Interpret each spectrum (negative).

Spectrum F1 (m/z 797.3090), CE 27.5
753.3195 100 C33H53O19- (CO2 lost)
59.0138 75 C2H3O2-
71.0137 68 C3H3O2-
101.0243 67 C4H5O3-
89.0244 60 C3H5O3-
693.2957 44
113.0242 41 C5H5O3-
711.3085 29 C31H51O18- (C3H2O3 lost)
85.0294 28 C4H5O2-
119.0345 25 C4H7O4-
Best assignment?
Tentative composition C34H53O21-.

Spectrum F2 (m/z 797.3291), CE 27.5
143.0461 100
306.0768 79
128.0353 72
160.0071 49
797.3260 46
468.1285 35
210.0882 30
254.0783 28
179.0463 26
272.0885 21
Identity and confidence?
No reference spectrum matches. No confident formula. Fragments with one fitting formula: 143.0461 C5H7N2O3-, 128.0353 C5H6NO3-.

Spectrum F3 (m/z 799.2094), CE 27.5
267.0662 100 C16H11O4-
473.1087 48 C23H21O11-
266.0582 36 C16H10O4-•
429.1194 13 C22H21O9-
59.0138 9 C2H3O2-
429.2109 5
Annotation?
Tentative composition C38H39O19-.

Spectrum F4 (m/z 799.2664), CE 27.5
341.1029 100 C19H17O6-
371.1499 99 C21H23O6-
356.1265 56 C20H20O6-•
59.0138 29 C2H3O2-
73.0294 21 C3H5O2-
223.0611 21 C11H11O5-
101.0242 17 C4H5O3-
325.1088 12 C19H17O5-
161.0453 11 C6H9O5-
221.0666 10 C8H13O7-
What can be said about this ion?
Tentative composition C36H47O20-.

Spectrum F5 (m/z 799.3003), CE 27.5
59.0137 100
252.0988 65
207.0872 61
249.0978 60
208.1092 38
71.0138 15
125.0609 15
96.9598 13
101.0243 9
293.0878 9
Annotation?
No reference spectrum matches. No confident formula. Fragments with one fitting formula: 125.0609 C7H9O2-, 101.0243 C4H5O3-, 71.0138 C3H3O2-, 59.0137 C2H3O2-.

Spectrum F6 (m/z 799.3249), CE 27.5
59.0137 100 C2H3O2-
101.0244 98 C4H5O3-
755.3322 76
71.0137 67 C3H3O2-
89.0243 58 C3H5O3-
113.0242 51 C5H5O3-
713.3211 46
695.3131 24 C31H51O17- (C3H4O4 lost)
85.0293 21 C4H5O2-
119.0348 20 C4H7O4-
Annotation?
Tentative composition C34H55O21-.

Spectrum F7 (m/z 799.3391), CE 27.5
351.1085 100 C17H19O8-
130.9984 95 C4H3O5-
87.0086 84 C3H3O3-
254.0431 35 C11H10O7-•
132.0062 22
122.0371 3
Identity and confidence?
Tentative composition C38H55O18-.

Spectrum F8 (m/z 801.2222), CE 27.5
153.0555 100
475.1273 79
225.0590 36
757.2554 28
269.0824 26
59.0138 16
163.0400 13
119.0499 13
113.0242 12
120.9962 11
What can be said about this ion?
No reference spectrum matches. No confident formula. Fragments with one fitting formula: 113.0242 C5H5O3-, 59.0138 C2H3O2-.

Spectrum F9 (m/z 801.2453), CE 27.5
757.2555 100 C34H45O19- (CO2 lost)
113.0242 36 C5H5O3-
165.0554 28 C9H9O3-
85.0294 27 C4H5O2-
59.0139 21 C2H3O2-
75.0087 20 C2H3O3-
150.0323 15 C8H6O3-•
71.0137 14 C3H3O2-
72.9930 6 C2HO3-
101.0242 6 C4H5O3-
Which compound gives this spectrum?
Tentative composition C35H45O21-.

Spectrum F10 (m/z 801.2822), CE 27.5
225.0768 100 C11H13O5-
595.2401 97 C29H39O13-
801.2829 51 precursor
181.0870 43 C10H13O3-
325.1296 38 C16H21O7-
639.2297 36 C30H39O15- (C6H10O5 lost)
59.0138 34 C2H3O2-
343.1401 30 C16H23O8-
166.0635 27 C9H10O3-•
73.0294 17 C3H5O2-
Identity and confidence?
Ion C36H49O20-, likely [M-H]- of C36H50O20; structure open.

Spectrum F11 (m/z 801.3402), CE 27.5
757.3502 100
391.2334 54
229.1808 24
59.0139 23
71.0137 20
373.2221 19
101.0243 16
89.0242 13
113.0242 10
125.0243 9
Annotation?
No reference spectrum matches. No confident formula. Neutral losses: CO2 to 757.3502. Fragments with one fitting formula: 125.0243 C6H5O3-, 113.0242 C5H5O3-, 101.0243 C4H5O3-, 89.0242 C3H5O3-, 71.0137 C3H3O2-, 59.0139 C2H3O2-.

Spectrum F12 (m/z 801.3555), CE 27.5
801.3519 100 precursor
315.1966 56 C20H27O3-
71.0138 36 C3H3O2-
89.0244 29 C3H5O3-
161.0456 28 C6H9O5-
101.0245 27 C4H5O3-
59.0138 21 C2H3O2-
221.0654 19
131.0348 12 C5H7O4-
113.0246 10 C5H5O3-
Which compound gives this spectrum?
Tentative composition C38H57O18-.
Structure candidates, most likely first: CC(=O)OC1CC2(O)C3CCC4CC(OC5OC(COC6OC(CO)C(O)C(O)C6O)C(O)C(O)C5O)CCC4(C)C3CCC2(C)C1C1=CC(=O)OC1 as [M+HCOO]-: 8% | C=C1CC23CCC4C(C)(C(=O)O)CCCC45CC(CC1(OC1OC(CO)C(O)C(OC4OC(CO)C(O)C(O)C4O)C1OC1OC(CO)C(O)C(O)C1O)C2)C35 as [M-H]-: 4% | not listed: 88%

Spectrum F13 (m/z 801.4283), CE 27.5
801.4274 100 precursor
113.0242 39 C5H5O3-
85.0294 33 C4H5O2-
463.3401 26
75.0085 23 C2H3O3-
71.0137 17 C3H3O2-
625.3923 7
99.0087 6 C4H3O3-
59.0137 5 C2H3O2-
101.0239 5 C4H5O3-
What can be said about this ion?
Ion C40H65O16-, likely [M-H]- of C40H66O16; structure open.

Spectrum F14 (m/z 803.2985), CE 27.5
389.1606 100 C21H25O7-
581.2244 41 C28H37O13-
419.1716 38 C22H27O8-
208.0740 29 C11H12O4-•
205.0867 21 C12H13O3-
222.0898 17 C12H14O4-•
190.0630 7
374.1372 7
59.0137 5 C2H3O2-
194.0579 4
Best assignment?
[M+CH3COO]- of C34H48O18; a weak lead is COc1cc(CC2COC(c3cc(OC)c(OC4OC(CO)C(O)C(O)C4O)c(OC)c3)C2CO)cc(OC)c1OC1OC(CO)C(O)C(O)C1O or something close to it.

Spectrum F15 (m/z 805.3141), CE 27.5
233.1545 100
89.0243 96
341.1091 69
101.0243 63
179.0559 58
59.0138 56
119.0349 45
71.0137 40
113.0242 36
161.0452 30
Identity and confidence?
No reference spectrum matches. No confident formula. Fragments with one fitting formula: 113.0242 C5H5O3-, 101.0243 C4H5O3-, 89.0243 C3H5O3-, 71.0137 C3H3O2-, 59.0138 C2H3O2-. Often a marker: 113.0242 (hexuronic acid or hexose fragment), 89.0243 (lactate); isomers are possible.

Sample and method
Organism listed for the study: Selaginella moellendorffii
Acquired on: Q Exactive
Dataset: Reference metabolome of Selaginella moellendorffii, several tissues, redundant spectra removed
